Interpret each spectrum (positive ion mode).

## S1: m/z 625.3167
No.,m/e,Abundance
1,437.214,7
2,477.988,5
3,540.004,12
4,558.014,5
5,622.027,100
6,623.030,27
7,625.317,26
Best ion formula, uncertain: C30H50NaO12+. This scan alone may not settle the call. Much of the strong signal is not assigned to this ion. Observed at 348 s.

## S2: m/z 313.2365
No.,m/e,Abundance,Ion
1,105.034,34,C7H5O+
2,107.087,4,C8H11+
3,149.059,100,C9H9O2+
4,150.064,10,
5,165.127,6,C11H17O+
6,179.144,6,C12H19O+
7,277.217,4,C18H29O2+ (loss of 2 H2O)
8,295.230,4,C18H31O3+ (loss of H2O)
Composition C18H33O4+; not identified further. This scan alone may not settle the call. Observed at 353 s.

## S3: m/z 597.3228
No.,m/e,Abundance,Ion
1,119.086,1,C9H11+
2,125.096,3,C8H13O+
3,171.100,3,C7H16NaO3+
4,183.099,3,C8H16NaO3+
5,189.110,3,C9H17O4+
6,211.091,5,
7,227.128,7,
8,245.140,3,C12H21O5+
9,281.132,2,
10,319.142,2,C14H23O8+
11,337.100,2,
12,369.200,1,
13,371.211,2,C19H31O7+
14,387.235,3,
15,395.215,2,
16,397.223,1,
17,407.055,2,
18,409.220,25,
19,410.223,5,
20,411.229,2,
21,413.215,2,
22,415.235,2,
23,437.215,9,C21H34NaO8+
24,438.211,3,
25,583.309,1,C28H48NaO11+ (loss of CH2)
26,594.314,2,
27,595.343,20,
28,597.323,100,C29H50NaO11+ (precursor)
Best ion formula, uncertain: C29H50NaO11+. Observed at 343 s.

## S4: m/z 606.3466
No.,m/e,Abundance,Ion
1,125.095,27,C8H13O+
2,171.100,15,
3,175.099,13,
4,189.111,27,C9H17O4+
5,213.113,44,C11H17O4+
6,227.126,100,C12H19O4+
7,228.131,16,
8,245.137,21,C12H21O5+
9,261.109,25,
10,337.103,22,
11,365.134,39,
12,366.139,15,
13,383.205,44,C20H31O7+
14,384.209,14,
15,397.220,34,C21H33O7+
16,401.216,82,C20H33O8+
17,402.220,12,
18,415.230,30,C21H35O8+
19,423.202,36,
20,437.210,13,
21,535.283,15,
22,553.295,21,C29H45O10+ (loss of 2 H2O + NH3)
23,554.304,10,
24,571.312,26,C29H47O11+ (loss of H2O + NH3)
25,572.316,12,
26,603.311,11,
27,603.341,11,
28,603.399,11,
Composition C29H52NO12+; not identified further. Class: Glycerolipids. This scan alone may not settle the call. Observed at 337 s.

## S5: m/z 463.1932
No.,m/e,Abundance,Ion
1,97.104,3,
2,107.086,3,C8H11+
3,125.096,5,C8H13O+
4,135.080,3,C9H11O+
5,149.058,3,
6,153.092,3,C9H13O2+
7,153.125,3,C8H18NaO+
8,171.101,3,
9,189.115,4,C9H17O4+
10,217.140,3,
11,227.129,9,C12H19O4+
12,233.076,6,
13,243.085,6,
14,245.140,4,C12H21O5+
15,255.159,6,
16,261.108,6,C13H18NaO4+
17,347.106,14,
18,348.107,3,
19,461.242,6,
20,463.194,100,C22H32NaO9+ (precursor)
Best ion formula, uncertain: C22H32NaO9+. This scan alone may not settle the call. Observed at 322 s.

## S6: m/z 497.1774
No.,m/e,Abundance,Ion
1,105.033,2,
2,129.052,5,C4H10NaO3+
3,133.061,1,C7H10NaO+
4,133.082,1,
5,153.088,1,C7H14NaO2+
6,233.077,17,C11H14NaO4+
7,234.080,2,
8,261.113,3,
9,277.066,15,C12H14NaO6+
10,278.067,2,
11,283.169,1,
12,375.136,4,
13,381.093,16,C19H18NaO7+
14,382.095,3,
15,383.098,1,
16,494.281,1,
17,495.214,1,
18,495.295,2,
19,495.338,2,
20,497.177,100,C25H30NaO9+ (precursor)
Ion C25H30NaO9+, likely [M+Na]+ of C25H30O9; structure open. Class: Benzene and substituted derivatives. Observed at 341 s.

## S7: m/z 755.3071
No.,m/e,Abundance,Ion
1,195.115,4,
2,253.157,12,
3,254.161,2,
4,313.179,6,
5,365.139,2,
6,373.203,3,
7,395.182,2,
8,409.164,3,
9,455.199,4,C24H32NaO7+
10,515.218,6,C24H35O12+
11,516.222,2,
12,575.246,11,C28H40NaO11+
13,576.246,4,
14,635.263,19,
15,636.271,6,
16,637.276,2,
17,695.289,46,C32H48NaO15+ (loss of C2H4O2)
18,696.290,21,
19,697.292,4,
20,753.431,2,
21,755.309,100,C34H52NaO17+ (precursor)
Best ion formula, uncertain: C34H52NaO17+. Observed at 330 s.

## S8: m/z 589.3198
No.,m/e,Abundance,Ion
1,97.101,8,C7H13+
2,125.096,35,C8H13O+
3,139.075,13,C8H11O2+
4,143.104,7,
5,153.090,16,C9H13O2+
6,157.086,18,C8H13O3+
7,171.100,25,C9H15O3+
8,175.097,17,C8H15O4+
9,189.113,46,C9H17O4+
10,213.111,55,C11H17O4+
11,227.127,100,C12H19O4+
12,228.130,14,
13,231.123,9,C11H19O5+
14,245.137,11,C12H21O5+
15,337.102,13,
16,365.196,9,C20H29O6+
17,379.210,7,C21H31O6+
18,383.205,41,C20H31O7+
19,384.210,9,
20,397.221,32,C21H33O7+
21,401.216,55,C20H33O8+
22,402.223,17,
23,415.231,30,C21H35O8+
24,535.288,7,C29H43O9+ (loss of 3 H2O)
25,553.297,21,C29H45O10+ (loss of 2 H2O)
26,554.305,8,
27,571.312,17,C29H47O11+ (loss of H2O)
28,587.313,6,
Best ion formula, uncertain: C29H49O12+. Observed at 338 s.

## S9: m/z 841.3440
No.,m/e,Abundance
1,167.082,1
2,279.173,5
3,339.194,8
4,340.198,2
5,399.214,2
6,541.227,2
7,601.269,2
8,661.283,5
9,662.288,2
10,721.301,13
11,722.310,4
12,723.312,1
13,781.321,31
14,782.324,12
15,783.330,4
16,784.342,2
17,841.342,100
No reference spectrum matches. Formula: undetermined. Neutral losses: C2H4O2 to 781.321, C6H12O6 to 661.283. Observed at 340 s.

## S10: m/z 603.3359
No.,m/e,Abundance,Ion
1,97.102,9,C7H13+
2,125.096,32,C8H13O+
3,153.090,13,C9H13O2+
4,171.101,25,C9H15O3+
5,189.111,45,C9H17O4+
6,190.115,6,
7,227.127,100,C12H19O4+
8,228.131,15,
9,245.138,11,C12H21O5+
10,365.134,7,
11,379.209,13,C21H31O6+
12,397.220,66,C21H33O7+
13,398.223,16,
14,415.231,69,C21H35O8+
15,416.234,15,
16,549.305,8,C30H45O9+ (loss of 3 H2O)
17,567.313,15,C30H47O10+ (loss of 2 H2O)
18,568.317,5,
19,585.328,17,C30H49O11+ (loss of H2O)
20,586.331,6,
Best ion formula, uncertain: C30H51O12+. Observed at 348 s.

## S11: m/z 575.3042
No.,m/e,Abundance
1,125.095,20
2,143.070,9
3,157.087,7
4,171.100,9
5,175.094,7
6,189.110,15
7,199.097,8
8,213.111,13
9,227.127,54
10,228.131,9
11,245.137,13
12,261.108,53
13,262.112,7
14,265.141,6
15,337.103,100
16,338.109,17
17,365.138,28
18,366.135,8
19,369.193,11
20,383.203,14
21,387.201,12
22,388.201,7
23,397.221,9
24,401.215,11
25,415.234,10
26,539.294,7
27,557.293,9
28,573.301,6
Best ion formula, uncertain: C28H47O12+. This scan alone may not settle the call. Much of the strong signal is not assigned to this ion. Observed at 327 s.

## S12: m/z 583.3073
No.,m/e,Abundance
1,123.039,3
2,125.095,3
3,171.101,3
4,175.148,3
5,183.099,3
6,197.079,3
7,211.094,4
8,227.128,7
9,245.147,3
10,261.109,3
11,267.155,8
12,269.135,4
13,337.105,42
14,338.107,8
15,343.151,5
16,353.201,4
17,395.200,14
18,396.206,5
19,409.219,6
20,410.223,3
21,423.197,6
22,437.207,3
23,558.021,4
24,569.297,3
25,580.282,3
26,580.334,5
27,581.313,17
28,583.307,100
Best ion formula, uncertain: C28H48NaO11+. This scan alone may not settle the call. Observed at 332 s.

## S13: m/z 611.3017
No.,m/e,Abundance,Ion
1,125.097,2,C8H13O+
2,143.107,1,C8H15O2+
3,149.060,2,C9H9O2+
4,189.114,1,C9H17O4+
5,197.078,2,C8H14NaO4+
6,209.117,1,
7,211.096,4,
8,213.111,2,
9,227.129,4,C12H19O4+
10,261.109,2,C13H18NaO4+
11,262.118,1,
12,267.156,2,C13H24NaO4+
13,287.072,1,
14,337.103,3,
15,338.100,2,
16,353.198,1,
17,365.137,2,
18,366.139,1,
19,371.212,2,
20,401.214,3,
21,415.231,1,
22,423.198,23,
23,424.204,3,
24,437.216,10,
25,438.219,2,
26,608.309,2,
27,609.322,7,
28,611.302,100,C29H48NaO12+ (precursor)
Best ion formula, uncertain: C29H48NaO12+. Observed at 338 s.

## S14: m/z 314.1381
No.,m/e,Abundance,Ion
1,105.034,33,C7H5O+
2,149.059,100,C9H9O2+
3,150.062,10,
Composition C18H20NO4+; not identified further. This scan alone may not settle the call. Observed at 339 s.

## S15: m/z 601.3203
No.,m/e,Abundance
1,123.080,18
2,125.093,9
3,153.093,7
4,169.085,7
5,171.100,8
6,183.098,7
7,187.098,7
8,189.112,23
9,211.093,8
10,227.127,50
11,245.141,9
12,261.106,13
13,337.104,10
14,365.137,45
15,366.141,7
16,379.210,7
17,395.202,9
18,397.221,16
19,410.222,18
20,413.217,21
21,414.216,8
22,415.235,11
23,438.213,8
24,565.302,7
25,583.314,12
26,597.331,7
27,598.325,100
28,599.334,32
Best ion formula, uncertain: C30H49O12+. This scan alone may not settle the call. Much of the strong signal is not assigned to this ion. Observed at 342 s.

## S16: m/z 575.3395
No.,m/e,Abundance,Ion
1,97.102,11,C7H13+
2,107.085,6,C8H11+
3,125.096,43,C8H13O+
4,153.091,15,C9H13O2+
5,171.101,30,C9H15O3+
6,189.112,56,C9H17O4+
7,211.131,7,C12H19O3+
8,227.127,74,C12H19O4+
9,228.129,12,
10,245.139,34,C12H21O5+
11,261.110,54,C15H17O4+
12,262.112,10,
13,293.209,8,C18H29O3+
14,337.105,100,
15,338.108,19,
16,365.135,33,
17,366.136,12,
18,369.227,30,C20H33O6+
19,370.228,6,
20,387.238,45,C20H35O7+
21,388.240,9,
22,397.223,8,C21H33O7+
23,399.236,10,C21H35O7+
24,415.229,26,C21H35O8+
25,416.235,7,
26,539.315,14,
27,557.331,16,C29H49O10+ (loss of H2O)
28,573.303,9,
Best ion formula, uncertain: C29H51O11+. Observed at 345 s.

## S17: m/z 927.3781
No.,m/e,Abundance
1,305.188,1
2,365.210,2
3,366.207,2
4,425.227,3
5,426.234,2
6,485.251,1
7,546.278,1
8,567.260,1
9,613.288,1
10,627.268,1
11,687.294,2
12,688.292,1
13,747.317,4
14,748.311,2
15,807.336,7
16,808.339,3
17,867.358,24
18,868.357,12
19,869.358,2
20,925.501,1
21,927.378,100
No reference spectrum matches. Formula: undetermined. Neutral losses: C2H4O2 to 867.358, C6H12O6 to 747.317. Observed at 352 s.

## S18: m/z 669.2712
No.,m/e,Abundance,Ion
1,105.068,2,
2,143.075,3,
3,169.101,11,C13H13+
4,185.132,3,
5,227.143,20,
6,228.148,4,
7,287.164,8,
8,288.162,3,
9,309.146,6,
10,337.105,17,
11,353.098,7,
12,353.191,8,
13,369.163,4,
14,409.162,13,
15,410.158,4,
16,429.189,11,C22H30NaO7+
17,461.104,4,
18,489.212,11,C24H34NaO9+
19,490.209,6,
20,549.227,32,C26H38NaO11+
21,550.231,8,
22,609.251,61,C28H42NaO13+ (loss of C2H4O2)
23,610.257,18,
24,611.257,7,
25,622.024,3,
26,667.318,4,
27,669.273,100,C30H46NaO15+ (precursor)
Best ion formula, uncertain: C30H46NaO15+. This scan alone may not settle the call. Observed at 318 s.

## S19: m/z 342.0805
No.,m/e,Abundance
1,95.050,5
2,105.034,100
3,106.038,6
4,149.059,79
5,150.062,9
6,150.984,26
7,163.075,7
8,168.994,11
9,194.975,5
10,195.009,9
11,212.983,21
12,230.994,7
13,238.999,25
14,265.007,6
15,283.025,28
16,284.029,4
Probably not a sample metabolite as such: calcium adduct ion, CaC17H19N2OCl+. Observed at 359 s.

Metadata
Source: Homo sapiens
Acquired on: maXis
Study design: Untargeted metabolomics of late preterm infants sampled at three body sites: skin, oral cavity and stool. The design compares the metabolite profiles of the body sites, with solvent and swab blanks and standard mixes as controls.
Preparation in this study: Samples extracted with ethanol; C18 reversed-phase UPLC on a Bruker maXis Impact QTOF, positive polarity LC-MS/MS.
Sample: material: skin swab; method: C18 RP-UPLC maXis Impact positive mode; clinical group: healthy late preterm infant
